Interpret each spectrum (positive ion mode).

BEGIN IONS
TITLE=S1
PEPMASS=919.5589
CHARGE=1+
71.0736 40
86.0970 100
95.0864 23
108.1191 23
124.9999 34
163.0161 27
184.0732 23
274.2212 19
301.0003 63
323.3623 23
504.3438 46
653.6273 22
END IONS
By mass alone: 95.0864 C7H11+, 86.0970 C5H12N+. Formula: undetermined. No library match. RT = 8.8 min Energy setting: 40.

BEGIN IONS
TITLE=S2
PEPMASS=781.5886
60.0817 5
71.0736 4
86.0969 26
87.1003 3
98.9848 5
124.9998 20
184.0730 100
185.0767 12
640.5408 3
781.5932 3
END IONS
Tentative composition C45H83NO7P+. RT = 8.9 min Energy setting: 40.

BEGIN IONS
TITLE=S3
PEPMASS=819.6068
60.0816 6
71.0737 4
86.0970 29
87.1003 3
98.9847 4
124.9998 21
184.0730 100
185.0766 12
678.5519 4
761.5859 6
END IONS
Likely the lipid PC O-40:7 (C48H84NO7P, [M+H]+). What was isolated is the M+1 isotope of that ion. RT = 8.9 min Energy setting: 40.

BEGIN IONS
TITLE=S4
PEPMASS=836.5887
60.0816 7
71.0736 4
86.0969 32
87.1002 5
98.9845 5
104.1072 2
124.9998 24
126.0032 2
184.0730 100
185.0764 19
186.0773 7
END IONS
By mass alone: 86.0969 C5H12N+, 60.0816 C3H10N+. Formula: undetermined. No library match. The spectrum may be mixed. RT = 8.9 min Energy setting: 40.

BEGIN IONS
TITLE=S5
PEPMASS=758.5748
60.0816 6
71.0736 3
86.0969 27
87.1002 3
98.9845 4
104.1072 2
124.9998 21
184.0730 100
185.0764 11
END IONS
By mass alone: 86.0969 C5H12N+, 60.0816 C3H10N+. Formula: undetermined. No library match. The spectrum may be mixed. RT = 9.0 min Energy setting: 40.

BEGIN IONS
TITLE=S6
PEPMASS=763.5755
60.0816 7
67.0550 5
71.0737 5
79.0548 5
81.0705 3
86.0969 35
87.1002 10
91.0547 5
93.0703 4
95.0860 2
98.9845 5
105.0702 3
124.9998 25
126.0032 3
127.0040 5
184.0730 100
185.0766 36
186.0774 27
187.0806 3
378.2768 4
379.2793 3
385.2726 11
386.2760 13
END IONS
By mass alone: 127.0040 C5H3O4+, 91.0547 C7H7+, 86.0969 C5H12N+, 60.0816 C3H10N+. Formula: undetermined. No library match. The spectrum may be mixed. RT = 9.0 min Energy setting: 40.

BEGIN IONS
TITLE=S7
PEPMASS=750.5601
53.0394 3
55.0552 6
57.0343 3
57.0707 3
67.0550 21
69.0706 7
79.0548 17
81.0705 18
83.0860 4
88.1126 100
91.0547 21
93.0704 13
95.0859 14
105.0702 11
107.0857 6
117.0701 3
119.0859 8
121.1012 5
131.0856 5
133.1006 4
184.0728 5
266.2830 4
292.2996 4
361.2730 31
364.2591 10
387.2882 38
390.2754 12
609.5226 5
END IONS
By mass alone: 121.1012 C9H13+, 119.0859 C9H11+, 107.0857 C8H11+, 105.0702 C8H9+, 95.0859 C7H11+, 93.0704 C7H9+, 91.0547 C7H7+, 88.1126 C5H14N+, 81.0705 C6H9+, 79.0548 C6H7+, 69.0706 C5H9+, 67.0550 C5H7+, 55.0552 C4H7+. Formula: undetermined. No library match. The spectrum may be mixed. RT = 9.0 min Energy setting: 40.

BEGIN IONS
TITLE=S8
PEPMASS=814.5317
60.0817 9 C3H10N+
61.0848 2
67.0550 3
71.0737 6
79.0550 2
86.0970 43 C5H12N+
87.1002 14
91.0546 2
98.9846 6
104.1076 3
120.9663 7
124.9999 26
126.0032 4
127.0041 8
164.0081 7 C2H8NNaO4P+
184.0731 100
185.0767 42
186.0774 41 C8H12NO4+
187.0812 8
629.5482 3
673.5148 8
771.4886 5
814.5223 2
END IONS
Tentative composition C45H78NNaO8P+. The spectrum may be mixed. RT = 9.0 min Energy setting: 40.

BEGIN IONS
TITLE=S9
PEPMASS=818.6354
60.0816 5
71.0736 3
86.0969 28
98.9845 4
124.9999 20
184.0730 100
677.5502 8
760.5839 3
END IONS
By mass alone: 86.0969 C5H12N+, 60.0816 C3H10N+. Formula: undetermined. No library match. The spectrum may be mixed. RT = 9.0 min Energy setting: 40.

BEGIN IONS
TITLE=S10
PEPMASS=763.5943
60.0816 8 C3H10N+
67.0550 4 C5H7+
71.0736 5
79.0548 4
81.0703 3
86.0969 34 C5H12N+
87.1001 10
91.0546 4
93.0702 2
98.9845 5 H4O4P+
104.1072 2
105.0701 2
124.9998 24 C2H6O4P+
126.0032 4
127.0039 5
184.0730 100
185.0765 36
186.0773 27
187.0807 4
378.2760 3
379.2787 3
385.2728 8
386.2760 10
763.5922 4 C41H84N2O8P+ (precursor)
END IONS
Tentative composition C41H84N2O8P+. RT = 9.0 min Energy setting: 40.

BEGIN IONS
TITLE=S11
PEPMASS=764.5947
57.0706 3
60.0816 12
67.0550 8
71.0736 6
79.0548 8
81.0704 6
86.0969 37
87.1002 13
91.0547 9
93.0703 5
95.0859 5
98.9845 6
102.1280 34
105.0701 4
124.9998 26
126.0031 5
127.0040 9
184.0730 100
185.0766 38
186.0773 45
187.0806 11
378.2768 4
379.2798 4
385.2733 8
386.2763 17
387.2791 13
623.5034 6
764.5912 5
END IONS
By mass alone: 127.0040 C5H3O4+, 102.1280 C6H16N+, 93.0703 C7H9+, 91.0547 C7H7+, 86.0969 C5H12N+, 81.0704 C6H9+, 79.0548 C6H7+, 67.0550 C5H7+, 60.0816 C3H10N+. Formula: undetermined. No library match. RT = 9.0 min Energy setting: 40.

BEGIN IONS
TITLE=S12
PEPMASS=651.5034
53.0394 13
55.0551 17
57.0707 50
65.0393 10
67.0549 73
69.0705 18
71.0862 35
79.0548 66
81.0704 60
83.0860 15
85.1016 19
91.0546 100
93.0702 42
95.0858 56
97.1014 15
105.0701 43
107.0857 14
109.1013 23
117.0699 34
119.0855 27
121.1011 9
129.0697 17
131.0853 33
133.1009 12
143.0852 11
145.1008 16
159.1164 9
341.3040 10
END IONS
Formula candidates: C35H71O10+ (score 0.85, explains 100%). If right, neutral C35H70O10, [M+H]+. Under C35H71O10+: main product ions: 341.3040 C21H41O3+, 159.1164 C12H15+, 145.1008 C11H13+, 143.0852 C11H11+, 133.1009 C10H13+, 131.0853 C10H11+, 129.0697 C10H9+, 121.1011 C9H13+, 119.0855 C9H11+, 117.0699 C9H9+, 109.1013 C8H13+, 107.0857 C8H11+, 105.0701 C8H9+, 97.1014 C7H13+, 95.0858 C7H11+, 93.0702 C7H9+, 91.0546 C7H7+, 85.1016 C6H13+, 83.0860 C6H11+, 81.0704 C6H9+, 79.0548 C6H7+, 71.0862 C5H11+, 69.0705 C5H9+, 67.0549 C5H7+, 65.0393 C5H5+, 57.0707 C4H9+, 55.0551 C4H7+, 53.0394 C4H5+. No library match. The spectrum may be mixed. RT = 9.0 min Energy setting: 40.

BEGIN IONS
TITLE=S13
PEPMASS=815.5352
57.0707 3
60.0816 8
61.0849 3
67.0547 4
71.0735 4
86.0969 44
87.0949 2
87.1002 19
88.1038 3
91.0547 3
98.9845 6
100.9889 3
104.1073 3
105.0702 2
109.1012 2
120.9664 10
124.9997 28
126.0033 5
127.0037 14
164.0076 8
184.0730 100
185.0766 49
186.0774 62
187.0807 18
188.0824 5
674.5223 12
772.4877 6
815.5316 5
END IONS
The ion is C45H78NNaO8P+. What was isolated is the M+1 isotope of that ion. The spectrum may be mixed. RT = 9.0 min Energy setting: 40.

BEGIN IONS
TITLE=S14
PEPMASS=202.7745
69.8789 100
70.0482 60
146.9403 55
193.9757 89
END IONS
Reads as inorganic or metal-containing ion. RT = 9.1 min Energy setting: 40.

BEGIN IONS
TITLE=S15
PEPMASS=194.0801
58.0658 21 C3H8N+ loss of C7H4O3
107.0493 19 C7H7O+ loss of C3H5NO2
135.0440 100 C8H7O2+ loss of C2H5NO
149.0596 10 C9H9O2+ loss of CH3NO
END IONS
Tentative composition C10H12NO3+. This spectrum alone may not be enough to confirm it. The spectrum may be mixed. RT = 9.1 min Energy setting: 40.
Candidates for C10H11NO3 [M+H]+, with the chance of each: Phenylacetylglycine, O=C(O)CNC(=O)Cc1ccccc1 0.10; something else 0.90

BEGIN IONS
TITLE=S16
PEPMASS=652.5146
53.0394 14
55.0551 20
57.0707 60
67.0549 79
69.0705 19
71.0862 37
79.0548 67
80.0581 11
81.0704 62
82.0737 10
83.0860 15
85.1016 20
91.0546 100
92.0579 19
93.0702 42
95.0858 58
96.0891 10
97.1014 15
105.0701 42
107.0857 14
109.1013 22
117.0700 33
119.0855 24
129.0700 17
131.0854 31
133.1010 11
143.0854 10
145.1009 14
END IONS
Formula candidates: C38H70NO7+ (score 0.76, explains 96%). Under C38H70NO7+: peaks explained: 145.1009 C11H13+, 143.0854 C11H11+, 133.1010 C10H13+, 131.0854 C10H11+, 129.0700 C10H9+, 119.0855 C9H11+, 117.0700 C9H9+, 109.1013 C8H13+, 107.0857 C8H11+, 105.0701 C8H9+, 97.1014 C7H13+, 95.0858 C7H11+, 93.0702 C7H9+, 91.0546 C7H7+, 85.1016 C6H13+, 83.0860 C6H11+, 81.0704 C6H9+, 79.0548 C6H7+, 71.0862 C5H11+, 69.0705 C5H9+, 67.0549 C5H7+, 57.0707 C4H9+, 55.0551 C4H7+, 53.0394 C4H5+. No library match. The spectrum may be mixed. RT = 9.1 min Energy setting: 40.

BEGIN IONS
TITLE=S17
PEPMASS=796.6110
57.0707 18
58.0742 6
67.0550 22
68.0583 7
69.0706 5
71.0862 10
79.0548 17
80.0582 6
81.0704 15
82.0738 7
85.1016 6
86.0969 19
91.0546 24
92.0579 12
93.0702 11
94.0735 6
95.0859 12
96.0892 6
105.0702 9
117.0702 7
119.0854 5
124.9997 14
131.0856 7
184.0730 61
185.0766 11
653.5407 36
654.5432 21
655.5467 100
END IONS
By mass alone: 131.0856 C10H11+, 119.0854 C9H11+, 117.0702 C9H9+, 105.0702 C8H9+, 95.0859 C7H11+, 93.0702 C7H9+, 91.0546 C7H7+, 86.0969 C5H12N+, 85.1016 C6H13+, 81.0704 C6H9+, 79.0548 C6H7+, 71.0862 C5H11+, 69.0706 C5H9+, 67.0550 C5H7+, 57.0707 C4H9+. Formula: undetermined. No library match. The spectrum may be mixed. RT = 9.1 min Energy setting: 40.

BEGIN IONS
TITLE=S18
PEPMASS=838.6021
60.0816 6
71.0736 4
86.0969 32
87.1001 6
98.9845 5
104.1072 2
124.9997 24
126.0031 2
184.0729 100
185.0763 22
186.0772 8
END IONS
By mass alone: 86.0969 C5H12N+, 60.0816 C3H10N+. Formula: undetermined. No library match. The spectrum may be mixed. RT = 9.1 min Energy setting: 40.

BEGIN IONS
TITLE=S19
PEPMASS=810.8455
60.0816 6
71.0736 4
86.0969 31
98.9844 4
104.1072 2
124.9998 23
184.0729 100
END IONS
By mass alone: 86.0969 C5H12N+, 60.0816 C3H10N+. Formula: undetermined. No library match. The spectrum may be mixed. RT = 9.1 min Energy setting: 40.

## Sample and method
Organism: Mus musculus
Mass spectrometer: Thermo Q Exactive Plus Orbitrap
Time: 2 weeks post-surgery
Treatment: transverse aortic constriction
Genotype: Fgf21 floxed control (wild type)
Method: positive ion mode, reversed phase C18
Material: heart
Sample metadata: sample source: Heart
Dataset: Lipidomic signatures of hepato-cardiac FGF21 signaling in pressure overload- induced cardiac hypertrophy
